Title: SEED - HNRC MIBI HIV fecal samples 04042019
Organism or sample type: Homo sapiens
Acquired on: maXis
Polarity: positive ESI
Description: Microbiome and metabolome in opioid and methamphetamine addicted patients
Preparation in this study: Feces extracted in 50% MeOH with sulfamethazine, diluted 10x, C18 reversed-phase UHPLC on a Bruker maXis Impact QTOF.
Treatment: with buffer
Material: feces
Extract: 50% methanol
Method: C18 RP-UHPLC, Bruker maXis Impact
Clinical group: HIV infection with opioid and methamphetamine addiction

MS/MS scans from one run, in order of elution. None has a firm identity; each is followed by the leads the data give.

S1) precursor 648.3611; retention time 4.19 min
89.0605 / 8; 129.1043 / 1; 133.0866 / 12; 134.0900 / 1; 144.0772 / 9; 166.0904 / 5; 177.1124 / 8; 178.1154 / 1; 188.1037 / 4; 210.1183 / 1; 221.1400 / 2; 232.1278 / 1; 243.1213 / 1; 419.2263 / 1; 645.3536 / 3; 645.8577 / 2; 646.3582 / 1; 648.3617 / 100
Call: Fragments with one fitting formula: 144.0772 C5H10N3O2+, 133.0866 C6H13O3+, 89.0605 C4H9O2+. Commonly read as 133.0866 (polyethylene glycol unit), 89.0605 (polyethylene glycol unit), though other structures fit.

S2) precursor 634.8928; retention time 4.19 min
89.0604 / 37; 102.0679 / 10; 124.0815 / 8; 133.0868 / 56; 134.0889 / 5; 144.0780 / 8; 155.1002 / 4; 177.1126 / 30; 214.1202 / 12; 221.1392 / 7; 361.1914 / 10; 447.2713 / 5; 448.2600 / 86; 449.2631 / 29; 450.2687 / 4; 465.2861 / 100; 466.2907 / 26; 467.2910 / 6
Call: Fragments with one fitting formula: 133.0868 C6H13O3+, 89.0604 C4H9O2+. Commonly read as 133.0868 (polyethylene glycol unit), 89.0604 (polyethylene glycol unit), though other structures fit.

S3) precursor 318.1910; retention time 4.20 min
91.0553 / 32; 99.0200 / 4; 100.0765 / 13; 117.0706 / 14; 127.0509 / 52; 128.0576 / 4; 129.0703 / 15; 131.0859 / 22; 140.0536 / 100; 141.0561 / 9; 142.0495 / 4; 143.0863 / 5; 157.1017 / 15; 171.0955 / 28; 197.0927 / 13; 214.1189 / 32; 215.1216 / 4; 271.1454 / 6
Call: Fragments with one fitting formula: 157.1017 C12H13+, 143.0863 C11H11+, 129.0703 C10H9+, 127.0509 C5H7N2O2+, 117.0706 C9H9+, 100.0765 C5H10NO+, 91.0553 C7H7+. Commonly read as 91.0553 (benzyl or tropylium), though other structures fit.

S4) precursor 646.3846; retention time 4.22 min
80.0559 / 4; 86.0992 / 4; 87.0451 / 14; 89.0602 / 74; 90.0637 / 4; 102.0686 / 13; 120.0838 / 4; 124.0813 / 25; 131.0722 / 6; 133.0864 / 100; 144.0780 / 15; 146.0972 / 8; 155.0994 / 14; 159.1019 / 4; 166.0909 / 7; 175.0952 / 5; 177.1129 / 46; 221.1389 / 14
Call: Fragments with one fitting formula: 146.0972 C10H12N+, 133.0864 C6H13O3+, 89.0602 C4H9O2+, 87.0451 C4H7O2+. Commonly read as 133.0864 (polyethylene glycol unit), 89.0602 (polyethylene glycol unit), though other structures fit.

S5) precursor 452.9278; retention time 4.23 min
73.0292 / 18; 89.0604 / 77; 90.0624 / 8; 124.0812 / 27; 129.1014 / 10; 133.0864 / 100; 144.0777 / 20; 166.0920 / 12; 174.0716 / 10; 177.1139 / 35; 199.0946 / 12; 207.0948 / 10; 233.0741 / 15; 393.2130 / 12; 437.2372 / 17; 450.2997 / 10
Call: Fragments with one fitting formula: 133.0864 C6H13O3+, 89.0604 C4H9O2+, 73.0292 C3H5O2+. Commonly read as 133.0864 (polyethylene glycol unit), 89.0604 (polyethylene glycol unit), though other structures fit.

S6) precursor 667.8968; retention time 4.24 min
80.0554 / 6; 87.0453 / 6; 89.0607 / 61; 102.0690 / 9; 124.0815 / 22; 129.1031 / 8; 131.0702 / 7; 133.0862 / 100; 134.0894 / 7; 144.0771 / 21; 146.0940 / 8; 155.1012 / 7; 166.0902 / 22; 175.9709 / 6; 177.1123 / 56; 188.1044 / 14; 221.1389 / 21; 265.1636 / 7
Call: Fragments with one fitting formula: 144.0771 C5H10N3O2+, 129.1031 C6H13N2O+, 89.0607 C4H9O2+. Commonly read as 89.0607 (polyethylene glycol unit), though other structures fit.

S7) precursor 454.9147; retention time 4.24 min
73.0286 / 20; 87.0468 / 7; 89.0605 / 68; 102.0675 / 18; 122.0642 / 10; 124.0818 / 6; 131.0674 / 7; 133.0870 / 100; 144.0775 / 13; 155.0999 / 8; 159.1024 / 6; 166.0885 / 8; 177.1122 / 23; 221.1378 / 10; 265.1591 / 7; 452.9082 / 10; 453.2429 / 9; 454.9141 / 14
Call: Fragments with one fitting formula: 159.1024 C8H15O3+, 133.0870 C6H13O3+, 89.0605 C4H9O2+, 73.0286 C3H5O2+. Commonly read as 133.0870 (polyethylene glycol unit), 89.0605 (polyethylene glycol unit), though other structures fit.

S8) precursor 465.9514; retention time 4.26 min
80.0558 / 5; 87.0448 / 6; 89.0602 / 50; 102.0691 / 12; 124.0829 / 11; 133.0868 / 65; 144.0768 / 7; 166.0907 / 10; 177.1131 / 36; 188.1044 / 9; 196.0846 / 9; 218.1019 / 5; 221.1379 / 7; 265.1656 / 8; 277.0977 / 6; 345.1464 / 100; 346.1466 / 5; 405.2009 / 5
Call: Fragments with one fitting formula: 144.0768 C5H10N3O2+, 133.0868 C6H13O3+, 89.0602 C4H9O2+, 87.0448 C4H7O2+. Commonly read as 133.0868 (polyethylene glycol unit), 89.0602 (polyethylene glycol unit), though other structures fit.
